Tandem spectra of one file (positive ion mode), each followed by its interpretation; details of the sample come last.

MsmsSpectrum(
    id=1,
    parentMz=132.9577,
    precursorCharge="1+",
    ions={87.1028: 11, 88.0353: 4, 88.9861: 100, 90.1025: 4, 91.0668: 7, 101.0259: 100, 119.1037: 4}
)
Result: Likely inorganic or metal-containing ion. A better scan would help confirm this. Retention 11.6 min.

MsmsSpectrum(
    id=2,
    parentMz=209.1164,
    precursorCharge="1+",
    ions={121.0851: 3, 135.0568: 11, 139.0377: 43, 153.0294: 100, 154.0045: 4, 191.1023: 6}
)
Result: Ion formula probably C12H17O3+. A better scan would help confirm this. Some main peaks are unassigned, so the spectrum may be mixed. Retention 11.6 min.

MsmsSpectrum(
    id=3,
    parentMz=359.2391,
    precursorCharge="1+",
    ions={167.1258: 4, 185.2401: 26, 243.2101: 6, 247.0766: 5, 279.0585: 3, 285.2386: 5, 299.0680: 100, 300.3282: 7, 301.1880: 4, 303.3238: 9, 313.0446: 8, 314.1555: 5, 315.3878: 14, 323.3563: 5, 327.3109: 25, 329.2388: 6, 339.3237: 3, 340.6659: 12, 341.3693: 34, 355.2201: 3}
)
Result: Likely siloxane background ion. A better scan would help confirm this. Retention 11.9 min.

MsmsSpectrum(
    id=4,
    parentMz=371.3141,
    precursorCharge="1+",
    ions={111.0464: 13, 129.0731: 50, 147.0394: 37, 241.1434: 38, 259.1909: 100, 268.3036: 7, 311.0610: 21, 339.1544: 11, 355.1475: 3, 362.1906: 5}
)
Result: Ion formula probably C22H43O4+. A better scan would help confirm this. Some main peaks are unassigned, so the spectrum may be mixed. Retention 11.9 min.

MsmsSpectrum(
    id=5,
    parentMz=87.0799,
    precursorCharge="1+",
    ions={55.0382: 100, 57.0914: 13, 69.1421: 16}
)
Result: Ion formula probably C5H11O+. A better scan would help confirm this. Some main peaks are unassigned, so the spectrum may be mixed. Retention 11.9 min.

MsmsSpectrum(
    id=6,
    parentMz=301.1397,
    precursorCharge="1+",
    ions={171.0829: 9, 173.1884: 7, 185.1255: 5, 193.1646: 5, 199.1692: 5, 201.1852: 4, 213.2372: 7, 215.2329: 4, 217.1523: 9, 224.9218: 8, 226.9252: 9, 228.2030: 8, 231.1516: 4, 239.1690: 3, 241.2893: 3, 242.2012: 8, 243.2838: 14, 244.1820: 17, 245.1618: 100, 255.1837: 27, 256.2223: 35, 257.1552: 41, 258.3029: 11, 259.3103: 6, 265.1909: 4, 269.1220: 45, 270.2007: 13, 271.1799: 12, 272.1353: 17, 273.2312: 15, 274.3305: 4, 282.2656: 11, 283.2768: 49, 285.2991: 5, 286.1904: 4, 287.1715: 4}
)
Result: Composition C16H22NaO4+; not identified further. Another ion of the same compound would help confirm this. Some main peaks are unassigned, so the spectrum may be mixed. Retention 12.0 min.

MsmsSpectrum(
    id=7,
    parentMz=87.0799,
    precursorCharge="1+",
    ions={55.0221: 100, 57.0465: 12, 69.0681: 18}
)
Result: Ion formula probably C5H11O+. A better scan would help confirm this. Some main peaks are unassigned, so the spectrum may be mixed. Retention 12.0 min.

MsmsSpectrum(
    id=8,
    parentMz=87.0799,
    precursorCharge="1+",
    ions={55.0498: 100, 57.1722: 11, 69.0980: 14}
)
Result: Composition C5H11O+; not identified further. A better scan would help confirm this. Some main peaks are unassigned, so the spectrum may be mixed. Retention 12.0 min.

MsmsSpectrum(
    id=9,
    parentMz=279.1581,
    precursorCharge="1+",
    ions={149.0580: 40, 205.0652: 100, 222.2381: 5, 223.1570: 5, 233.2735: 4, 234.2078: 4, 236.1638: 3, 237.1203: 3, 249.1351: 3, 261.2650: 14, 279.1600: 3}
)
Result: Ion formula probably C16H23O4+. A better scan would help confirm this. Some main peaks are unassigned, so the spectrum may be mixed. Retention 12.0 min.

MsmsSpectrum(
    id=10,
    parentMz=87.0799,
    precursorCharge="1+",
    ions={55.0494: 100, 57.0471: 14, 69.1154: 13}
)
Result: Ion formula probably C5H11O+. A better scan would help confirm this. Some main peaks are unassigned, so the spectrum may be mixed. Retention 12.1 min.

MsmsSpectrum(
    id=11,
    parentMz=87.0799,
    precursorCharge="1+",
    ions={55.0548: (100, "C4H7+"), 57.0537: 11, 69.0940: 15}
)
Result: Composition C5H11O+; not identified further. A better scan would help confirm this. Retention 12.1 min.
Chance of each structure for C5H10O [M+H]+: Isovaleraldehyde, CC(C)CC=O 20%; 2-methylbutanal, CCC(C)C=O 6%; 2-Pentanone, CCCC(C)=O 5%; 3-Pentanone, CCC(=O)CC 3%; something else 66%

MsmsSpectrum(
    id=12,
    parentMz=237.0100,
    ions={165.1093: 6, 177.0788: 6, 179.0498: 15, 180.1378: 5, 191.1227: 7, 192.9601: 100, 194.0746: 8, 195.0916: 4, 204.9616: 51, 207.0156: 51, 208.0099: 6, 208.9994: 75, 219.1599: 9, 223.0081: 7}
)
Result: Likely inorganic or metal-containing ion. A better scan would help confirm this. Retention 12.1 min.

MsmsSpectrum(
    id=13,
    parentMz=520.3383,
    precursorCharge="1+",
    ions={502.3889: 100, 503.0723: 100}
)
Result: Ion formula probably C26H51NO7P+. A better scan would help confirm this. Some main peaks are unassigned, so the spectrum may be mixed. Retention 12.2 min.

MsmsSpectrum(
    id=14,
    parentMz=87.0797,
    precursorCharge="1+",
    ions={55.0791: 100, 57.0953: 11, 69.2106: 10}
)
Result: Ion formula probably C5H11O+. A better scan would help confirm this. Some main peaks are unassigned, so the spectrum may be mixed. Retention 12.3 min.

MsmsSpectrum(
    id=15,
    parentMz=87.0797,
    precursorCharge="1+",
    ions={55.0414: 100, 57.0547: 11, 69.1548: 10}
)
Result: Composition C5H11O+; not identified further. A better scan would help confirm this. Some main peaks are unassigned, so the spectrum may be mixed. Retention 13.0 min.

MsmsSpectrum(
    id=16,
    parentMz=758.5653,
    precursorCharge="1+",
    ions={478.4221: (41, "C30H56NO3+"), 479.4253: 12, 496.4139: (100, "C26H59NO5P+"), 497.3964: (29, "C26H58O6P+"), 498.4125: (5, "C29H56NO5+"), 502.4073: 75, 503.3813: 25, 504.3616: 4, 520.3806: 18, 521.3566: (7, "C27H54O7P+"), 575.5745: (25, "C39H75O2+"), 576.5948: 10}
)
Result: Ion formula probably C42H81NO8P+. A better scan would help confirm this. Retention 13.0 min.

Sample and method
Sample origin: Homo sapiens
Instrument: LTQ Orbitrap Velos (Thermo Scientific)
Material: maternal plasma
Data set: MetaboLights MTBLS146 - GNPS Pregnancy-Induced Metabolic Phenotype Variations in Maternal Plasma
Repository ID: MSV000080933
